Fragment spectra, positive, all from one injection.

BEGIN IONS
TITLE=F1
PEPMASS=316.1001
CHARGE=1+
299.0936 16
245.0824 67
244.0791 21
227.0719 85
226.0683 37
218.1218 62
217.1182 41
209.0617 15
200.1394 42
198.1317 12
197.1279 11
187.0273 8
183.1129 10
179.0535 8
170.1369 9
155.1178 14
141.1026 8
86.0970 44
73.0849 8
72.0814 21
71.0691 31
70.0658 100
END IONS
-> [M+Na]+ of C11H19NO8; probably N-Acetylmuramic Acid, CC(=O)NC1C(O)OC(CO)C(O)C1OC(C)C(=O)O or a near isomer. RT = 3.2 min

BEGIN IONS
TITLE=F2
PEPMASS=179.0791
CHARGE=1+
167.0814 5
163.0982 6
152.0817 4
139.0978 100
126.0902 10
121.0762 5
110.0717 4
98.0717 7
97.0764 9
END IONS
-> Composition C7H12N2NaO2+; not identified further. Another ion of the same compound would help confirm this. Much of the strong signal is not assigned to this ion. RT = 3.1 min

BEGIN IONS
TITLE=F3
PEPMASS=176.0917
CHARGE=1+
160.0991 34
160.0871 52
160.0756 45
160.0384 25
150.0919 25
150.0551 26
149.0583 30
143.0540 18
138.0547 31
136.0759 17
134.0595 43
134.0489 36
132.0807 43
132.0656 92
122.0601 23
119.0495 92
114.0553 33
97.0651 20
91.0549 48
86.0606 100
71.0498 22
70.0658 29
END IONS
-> Likely formula C7H13NO4 ([M+H]+, ion C7H14NO4+). Much of the strong signal is not assigned to this ion. RT = 3.0 min

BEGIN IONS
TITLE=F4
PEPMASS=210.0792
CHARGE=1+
194.0448 14
193.0970 17
193.0607 6
187.9852 5
183.1492 29
179.0805 7
165.1019 6
165.0859 34
164.0822 6
161.0346 12
155.1541 8
154.0737 8
152.0706 78
151.0864 7
140.0705 9 C7H10NO2+ (loss of H6O2S)
138.1278 21
134.0600 29
123.0111 5 C3H7O3S+ (loss of C4H9NO)
114.0916 14 C6H12NO+ (loss of CH4O3S)
98.0605 38 C5H8NO+
86.0970 100 C5H12N+
70.0658 90 C4H8N+
END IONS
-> Ion formula probably C7H16NO4S+. RT = 3.2 min.
Ranked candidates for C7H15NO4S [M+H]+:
- 3[N-Morpholino]propane sulfonic acid, O=S(=O)(O)CCCN1CCOCC1, p=0.17
- something else, p=0.83

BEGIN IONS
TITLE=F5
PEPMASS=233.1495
233.1494 16 C10H21N2O4+ precursor
215.1389 6 C10H19N2O3+ (loss of H2O)
191.0926 27
187.1441 26 C9H19N2O2+ (loss of CH2O2)
162.0661 10
132.1020 29 C6H14NO2+
101.0714 6 C4H9N2O+
86.0970 38 C5H12N+
74.0607 100 C3H8NO+
END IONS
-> Likely formula C10H20N2O4 ([M+H]+, ion C10H21N2O4+). RT = 3.0 min.
Ranked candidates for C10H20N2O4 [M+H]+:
- Threonylleucine, CC(C)CC(NC(=O)C(N)C(C)O)C(=O)O, p=0.30
- Thr-Ile, CCC(C)C(NC(=O)C(N)C(C)O)C(=O)O, p=0.10
- something else, p=0.60

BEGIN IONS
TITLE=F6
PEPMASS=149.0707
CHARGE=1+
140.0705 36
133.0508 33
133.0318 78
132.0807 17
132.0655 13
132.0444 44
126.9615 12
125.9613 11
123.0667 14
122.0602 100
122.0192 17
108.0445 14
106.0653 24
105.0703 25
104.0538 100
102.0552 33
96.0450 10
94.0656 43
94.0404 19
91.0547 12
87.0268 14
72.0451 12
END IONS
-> Ion formula probably C8H9N2O+. RT = 3.2 min

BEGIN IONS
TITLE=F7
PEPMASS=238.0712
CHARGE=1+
238.0705 36 C11H12NO5+ precursor
220.0970 10
193.1331 9
192.1023 7
192.0654 32 C10H10NO3+ (loss of CH2O2)
181.0970 100
178.0858 17
164.0704 17 C9H10NO2+ (loss of C2H2O3)
160.0761 10 C10H10NO+ (loss of CH2O4)
154.0498 19 C7H8NO3+ (loss of C4H4O2)
150.0915 8 C9H12NO+ (loss of C2O4)
142.0501 8 C6H8NO3+ (loss of C5H4O2)
138.0548 10 C7H8NO2+
136.0761 6 C8H10NO+
126.0554 7 C6H8NO2+
114.0552 6 C5H8NO2+
109.0762 7
109.0287 32 C6H5O2+
97.0290 7 C5H5O2+
84.0449 12 C4H6NO+
81.0340 10 C5H5O+
72.0815 14
END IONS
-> Likely formula C11H11NO5 ([M+H]+, ion C11H12NO5+). A better scan would help confirm this. RT = 3.0 min

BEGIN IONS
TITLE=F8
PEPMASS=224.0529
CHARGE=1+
224.0532 100 C8H11NNaO5+ precursor
206.1293 5
206.0807 8
192.1013 3
189.1274 3
188.0705 6
178.0864 5
178.0500 2
164.0317 4 C6H7NNaO3+ (loss of C2H4O2)
161.1071 5
160.0754 4
158.0601 2
152.0710 2
146.0602 2
135.0053 8 C5H4NaO3+ (loss of C3H7NO2)
134.0601 16
132.0445 2 C8H6NO+ (loss of H5NaO4)
118.0656 2
99.0446 2 C5H7O2+
96.0448 3 C5H6NO+
94.0658 2 C6H8N+
70.0658 6 C4H8N+
END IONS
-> Ion formula probably C8H11NNaO5+. RT = 3.2 min

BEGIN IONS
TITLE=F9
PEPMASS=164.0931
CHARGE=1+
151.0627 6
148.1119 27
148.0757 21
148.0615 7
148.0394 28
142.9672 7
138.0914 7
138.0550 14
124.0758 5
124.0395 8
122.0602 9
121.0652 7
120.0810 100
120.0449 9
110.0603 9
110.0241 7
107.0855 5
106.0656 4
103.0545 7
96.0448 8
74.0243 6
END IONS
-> Fragments with one fitting formula: 148.0615 C6H6N5+, 122.0602 C7H8NO+, 121.0652 C8H9O+, 120.0810 C8H10N+, 110.0603 C6H8NO+, 107.0855 C8H11+, 103.0545 C8H7+, 96.0448 C5H6NO+. Often a marker: 120.0810 (phenylalanine immonium); isomers are possible. Formula: undetermined. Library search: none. RT = 3.1 min

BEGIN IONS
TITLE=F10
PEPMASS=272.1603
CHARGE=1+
238.0707 5
232.0812 6
185.1285 22 C9H17N2O2+ (loss of C3H5NO2)
157.1335 88 C8H17N2O+
143.0815 5 C6H11N2O2+
138.0550 5 C7H8NO2+
130.0500 8 C5H8NO3+
114.0552 25 C5H8NO2+
102.0553 8 C4H8NO2+
97.0289 8 C5H5O2+
86.0970 100 C5H12N+
84.0449 7 C4H6NO+
END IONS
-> Ion formula probably C12H22N3O4+. Another ion of the same compound would help confirm this. RT = 3.1 min

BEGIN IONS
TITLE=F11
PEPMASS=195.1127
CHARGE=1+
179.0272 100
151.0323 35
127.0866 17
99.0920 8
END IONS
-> Ion formula probably C10H15N2O2+. Much of the strong signal is not assigned to this ion. RT = 3.2 min

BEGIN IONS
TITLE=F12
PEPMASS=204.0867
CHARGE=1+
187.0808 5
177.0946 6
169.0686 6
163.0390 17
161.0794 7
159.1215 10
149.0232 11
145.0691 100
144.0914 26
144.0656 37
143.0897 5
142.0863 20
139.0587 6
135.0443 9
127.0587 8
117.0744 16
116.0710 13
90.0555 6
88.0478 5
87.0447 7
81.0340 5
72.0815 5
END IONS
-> Likely formula C8H13NO5 ([M+H]+, ion C8H14NO5+). Much of the strong signal is not assigned to this ion. RT = 3.1 min

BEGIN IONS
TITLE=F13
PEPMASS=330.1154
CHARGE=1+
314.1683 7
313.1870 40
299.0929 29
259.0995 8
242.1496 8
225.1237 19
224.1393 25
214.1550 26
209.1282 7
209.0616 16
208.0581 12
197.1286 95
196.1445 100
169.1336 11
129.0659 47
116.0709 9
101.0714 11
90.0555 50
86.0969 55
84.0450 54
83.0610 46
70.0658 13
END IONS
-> Composition C12H21NNaO8+; not identified further. A better scan would help confirm this. Much of the strong signal is not assigned to this ion. RT = 3.2 min

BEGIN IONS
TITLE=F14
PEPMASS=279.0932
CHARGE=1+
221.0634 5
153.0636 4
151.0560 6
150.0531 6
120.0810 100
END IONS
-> Fragments with one fitting formula: 120.0810 C8H10N+. Often a marker: 120.0810 (phenylalanine immonium); isomers are possible. Ranked ion formulas (unconfirmed): C8H15N4O7+ 0.20. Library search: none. RT = 3.1 min

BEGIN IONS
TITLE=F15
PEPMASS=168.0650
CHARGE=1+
156.0655 15
152.0706 56
152.0341 33 C7H6NO3+ (loss of CH4)
150.0775 17
142.0863 13
140.0704 9 C7H10NO2+ (loss of CO)
138.0550 20 C7H8NO2+ (loss of CH2O)
134.0603 14
128.0708 100
128.0166 8
124.0759 50 C7H10NO+ (loss of CO2)
124.0396 15 C6H6NO2+ (loss of C2H4O)
110.0604 42 C6H8NO+ (loss of C2H2O2)
100.0762 16
98.0605 8 C5H8NO+ (loss of C3H2O2)
96.0812 20 C6H10N+ (loss of C2O3)
96.0448 10 C5H6NO+ (loss of C3H4O2)
84.0451 9 C4H6NO+ (loss of C4H4O2)
82.0656 18 C5H8N+ (loss of C3H2O3)
72.0451 41 C3H6NO+ (loss of C5H4O2)
71.0498 69 C4H7O+ (loss of C4H3NO2)
70.0657 16 C4H8N+ (loss of C4H2O3)
END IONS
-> Composition C8H10NO3+; not identified further. A better scan would help confirm this. RT = 3.1 min

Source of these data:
Organism listed for the study: Streptomyces
Instrument: Q Exactive
Medium: MYM
Extract: methanol
Genotype: wild type
Title: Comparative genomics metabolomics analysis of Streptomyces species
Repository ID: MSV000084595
